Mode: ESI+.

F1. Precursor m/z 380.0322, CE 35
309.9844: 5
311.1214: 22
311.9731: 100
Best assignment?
Reads as inorganic or metal-containing ion. A better scan would help confirm this. Eluted at 1640 s.

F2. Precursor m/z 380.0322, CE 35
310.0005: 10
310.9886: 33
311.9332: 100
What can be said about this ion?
Reads as inorganic or metal-containing ion. A better scan would help confirm this. Eluted at 1642 s.

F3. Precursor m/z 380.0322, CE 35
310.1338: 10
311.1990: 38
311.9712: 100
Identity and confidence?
Reads as inorganic or metal-containing ion. Eluted at 1643 s.

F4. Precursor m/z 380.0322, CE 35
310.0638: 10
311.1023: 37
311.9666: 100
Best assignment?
Reads as inorganic or metal-containing ion. A better scan would help confirm this. Eluted at 1646 s.

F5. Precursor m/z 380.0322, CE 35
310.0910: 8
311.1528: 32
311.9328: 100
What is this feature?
Reads as inorganic or metal-containing ion. A better scan would help confirm this. Eluted at 1647 s.

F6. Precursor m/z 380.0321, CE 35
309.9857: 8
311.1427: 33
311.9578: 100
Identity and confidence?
Reads as inorganic or metal-containing ion. A better scan would help confirm this. Eluted at 1678 s.

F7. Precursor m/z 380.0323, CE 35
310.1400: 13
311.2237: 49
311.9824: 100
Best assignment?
Reads as inorganic or metal-containing ion. A better scan would help confirm this. Eluted at 1680 s.

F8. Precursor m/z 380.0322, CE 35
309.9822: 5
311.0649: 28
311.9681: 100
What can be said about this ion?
Reads as inorganic or metal-containing ion. Eluted at 1682 s.

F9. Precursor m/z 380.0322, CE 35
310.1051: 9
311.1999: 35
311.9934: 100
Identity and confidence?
Reads as inorganic or metal-containing ion. A better scan would help confirm this. Eluted at 1683 s.

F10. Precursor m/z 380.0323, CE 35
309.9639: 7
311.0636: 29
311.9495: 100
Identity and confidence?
Reads as inorganic or metal-containing ion. A better scan would help confirm this. Eluted at 1685 s.

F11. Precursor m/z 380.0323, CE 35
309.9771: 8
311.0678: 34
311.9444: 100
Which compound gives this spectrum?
Reads as inorganic or metal-containing ion. A better scan would help confirm this. Eluted at 1689 s.

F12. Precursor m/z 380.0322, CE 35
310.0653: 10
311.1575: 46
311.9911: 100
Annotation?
Reads as inorganic or metal-containing ion. A better scan would help confirm this. Eluted at 1690 s.

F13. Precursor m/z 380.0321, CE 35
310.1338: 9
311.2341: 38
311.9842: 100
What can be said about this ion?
Reads as inorganic or metal-containing ion. A better scan would help confirm this. Eluted at 1692 s.

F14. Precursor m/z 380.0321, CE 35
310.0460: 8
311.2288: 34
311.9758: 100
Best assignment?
Reads as inorganic or metal-containing ion. A better scan would help confirm this. Eluted at 1694 s.

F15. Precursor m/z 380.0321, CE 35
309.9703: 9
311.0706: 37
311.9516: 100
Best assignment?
Reads as inorganic or metal-containing ion. Eluted at 1696 s.

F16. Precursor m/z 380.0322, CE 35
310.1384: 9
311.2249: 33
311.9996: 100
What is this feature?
Reads as inorganic or metal-containing ion. A better scan would help confirm this. Eluted at 1698 s.

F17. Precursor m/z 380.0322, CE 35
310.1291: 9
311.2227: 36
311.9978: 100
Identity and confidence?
Reads as inorganic or metal-containing ion. A better scan would help confirm this. Eluted at 1699 s.

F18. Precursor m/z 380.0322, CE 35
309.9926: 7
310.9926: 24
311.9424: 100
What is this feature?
Reads as inorganic or metal-containing ion. A better scan would help confirm this. Eluted at 1701 s.

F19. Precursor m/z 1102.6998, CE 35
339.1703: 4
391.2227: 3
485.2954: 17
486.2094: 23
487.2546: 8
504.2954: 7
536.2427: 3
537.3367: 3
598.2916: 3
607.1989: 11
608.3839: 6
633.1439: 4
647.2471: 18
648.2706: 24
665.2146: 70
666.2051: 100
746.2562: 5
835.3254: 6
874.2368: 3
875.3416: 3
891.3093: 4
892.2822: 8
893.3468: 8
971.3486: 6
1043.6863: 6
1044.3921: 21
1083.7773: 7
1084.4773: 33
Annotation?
[M+H]+ of C60H92N8O11; a weak lead is Aureobasidin A, CCC(C)C1NC(=O)C2CCCN2C(=O)C(Cc2ccccc2)N(C)C(=O)C(Cc2ccccc2)NC(=O)C(C(C)C)N(C)C(=O)C(C(C)CC)OC(=O)C(C(C)(C)O)N(C)C(=O)C(CC(C)C)NC(=O)C(C(C)C)N(C)C1=O or something close to it. What was isolated is the M+1 isotope of that ion. Eluted at 1701 s.

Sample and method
Organism listed for the study: Spinacia oleracea
Mass spectrometer: LTQ-FT (Thermo Fisher Scientific)
Run details: tissue: leaf; cultivar: Nihon; treatment: no film
Accession: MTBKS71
